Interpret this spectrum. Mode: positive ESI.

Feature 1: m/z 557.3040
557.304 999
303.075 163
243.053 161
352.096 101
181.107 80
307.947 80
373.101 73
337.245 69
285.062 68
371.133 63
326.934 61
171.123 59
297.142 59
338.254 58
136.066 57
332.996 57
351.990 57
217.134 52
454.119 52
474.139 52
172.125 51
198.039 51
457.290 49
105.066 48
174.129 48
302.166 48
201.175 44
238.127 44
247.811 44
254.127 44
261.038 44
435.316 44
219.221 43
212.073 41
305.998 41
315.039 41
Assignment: Fragments with one fitting formula: 174.129 C12H16N+, 105.066 C3H9N2O2+. No formula scored well. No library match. Observed at 2.3 min.

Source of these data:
Species: Bacillus velezensis and Gaeumannomyces graminis
Mass spectrometer: Xevo G2 Q-Tof
Study design: Bacillus velezensis was grown alone and in co-culture with the pathogens Burkholderia glumae, Gaeumannomyces graminis and Rhizoctonia solani on LB or PDA. Extracts from monocultures, co-culture zones and interaction zones were compared with medium blanks to study metabolites produced during antagonism.
Preparation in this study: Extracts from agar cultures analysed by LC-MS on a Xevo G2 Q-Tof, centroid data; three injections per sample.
Setting: interaction zone
Treatment: co-culture with G. graminis
Project: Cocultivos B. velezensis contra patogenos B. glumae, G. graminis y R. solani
